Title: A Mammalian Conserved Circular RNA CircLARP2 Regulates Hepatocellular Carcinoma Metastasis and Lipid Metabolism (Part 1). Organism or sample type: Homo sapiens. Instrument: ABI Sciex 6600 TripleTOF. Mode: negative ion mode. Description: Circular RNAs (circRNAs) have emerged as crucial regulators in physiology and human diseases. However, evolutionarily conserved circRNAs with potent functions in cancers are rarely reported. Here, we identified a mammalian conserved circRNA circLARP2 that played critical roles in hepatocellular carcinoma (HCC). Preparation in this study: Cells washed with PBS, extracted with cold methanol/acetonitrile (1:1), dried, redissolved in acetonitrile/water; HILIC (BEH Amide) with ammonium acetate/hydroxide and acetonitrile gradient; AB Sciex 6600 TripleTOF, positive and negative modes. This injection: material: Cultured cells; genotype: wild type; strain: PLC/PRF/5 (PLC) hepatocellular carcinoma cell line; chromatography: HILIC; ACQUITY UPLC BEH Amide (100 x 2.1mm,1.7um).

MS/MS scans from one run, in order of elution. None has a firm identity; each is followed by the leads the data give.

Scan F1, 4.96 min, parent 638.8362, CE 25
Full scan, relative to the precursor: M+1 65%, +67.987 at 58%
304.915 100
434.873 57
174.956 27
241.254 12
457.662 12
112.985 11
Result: Likely inorganic or metal-containing ion. Confidence 0.80.

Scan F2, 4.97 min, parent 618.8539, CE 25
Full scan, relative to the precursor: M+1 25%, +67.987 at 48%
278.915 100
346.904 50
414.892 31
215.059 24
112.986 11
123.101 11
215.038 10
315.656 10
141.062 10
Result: Likely inorganic or metal-containing ion. Confidence 0.80.

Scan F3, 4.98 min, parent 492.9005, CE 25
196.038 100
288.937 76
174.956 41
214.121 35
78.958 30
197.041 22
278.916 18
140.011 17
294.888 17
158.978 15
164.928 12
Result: Likely inorganic or metal-containing ion. Confidence 0.80. The spectrum may be mixed.

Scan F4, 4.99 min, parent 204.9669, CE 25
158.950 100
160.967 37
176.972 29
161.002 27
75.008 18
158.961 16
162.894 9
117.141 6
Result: Likely inorganic or metal-containing ion. Confidence 0.65. The spectrum may be mixed.

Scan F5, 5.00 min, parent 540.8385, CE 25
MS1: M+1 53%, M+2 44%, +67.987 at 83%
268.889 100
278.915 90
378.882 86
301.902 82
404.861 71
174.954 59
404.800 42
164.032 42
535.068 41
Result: Likely inorganic or metal-containing ion. Confidence 0.80.

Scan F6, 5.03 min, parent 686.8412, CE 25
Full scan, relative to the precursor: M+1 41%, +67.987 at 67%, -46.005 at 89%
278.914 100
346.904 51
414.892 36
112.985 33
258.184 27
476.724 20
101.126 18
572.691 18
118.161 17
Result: Likely inorganic or metal-containing ion. Confidence 0.80.

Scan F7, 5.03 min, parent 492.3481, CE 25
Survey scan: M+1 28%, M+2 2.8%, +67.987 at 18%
492.348 100 C25H51NO6P- (precursor)
196.038 17 C5H11NO5P-
78.958 4
140.011 2
295.302 1 C20H39O-
288.938 1
174.956 1
Result: Tentatively the lipid LPE O-20:1 (C25H52NO6P, [M-H]-). Confidence 0.59.

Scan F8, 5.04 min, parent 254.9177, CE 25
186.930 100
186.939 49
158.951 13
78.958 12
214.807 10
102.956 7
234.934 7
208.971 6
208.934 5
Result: Likely inorganic or metal-containing ion. Confidence 0.80. The spectrum may be mixed.

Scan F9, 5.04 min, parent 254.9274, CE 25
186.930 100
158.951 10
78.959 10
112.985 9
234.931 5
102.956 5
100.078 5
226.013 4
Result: Likely inorganic or metal-containing ion. Confidence 0.80. The spectrum may be mixed.

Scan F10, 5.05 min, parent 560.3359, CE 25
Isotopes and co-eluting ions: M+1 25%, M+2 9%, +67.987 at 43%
492.349 100 C25H51NO6P- (loss of CHNaO2)
196.038 9
288.939 7
214.168 6
174.956 4
Result: Likely the lipid LPE O-20:1 (C25H52NO6P, [M-H+HCOONa]-). Another ion of the same compound would help confirm this. Confidence 0.75.

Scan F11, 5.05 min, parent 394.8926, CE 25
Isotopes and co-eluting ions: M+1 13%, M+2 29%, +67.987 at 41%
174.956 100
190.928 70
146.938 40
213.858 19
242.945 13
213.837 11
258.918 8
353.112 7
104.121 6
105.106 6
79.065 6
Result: Likely inorganic or metal-containing ion. Confidence 0.80.

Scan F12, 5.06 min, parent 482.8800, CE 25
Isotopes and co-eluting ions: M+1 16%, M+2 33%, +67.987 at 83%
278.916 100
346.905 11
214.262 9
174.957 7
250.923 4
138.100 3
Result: Likely inorganic or metal-containing ion. Confidence 0.80.

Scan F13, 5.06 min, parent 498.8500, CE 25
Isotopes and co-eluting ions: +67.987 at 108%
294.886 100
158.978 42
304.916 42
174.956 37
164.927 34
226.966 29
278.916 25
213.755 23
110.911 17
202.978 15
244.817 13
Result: Likely inorganic or metal-containing ion. Confidence 0.80.

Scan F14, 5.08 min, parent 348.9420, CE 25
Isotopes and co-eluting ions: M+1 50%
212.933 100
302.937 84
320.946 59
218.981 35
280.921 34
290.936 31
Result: Likely inorganic or metal-containing ion. Confidence 0.80.

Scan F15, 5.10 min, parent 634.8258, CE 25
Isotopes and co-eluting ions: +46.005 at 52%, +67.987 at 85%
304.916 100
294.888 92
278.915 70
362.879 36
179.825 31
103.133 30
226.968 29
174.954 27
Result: Likely inorganic or metal-containing ion. Confidence 0.80.
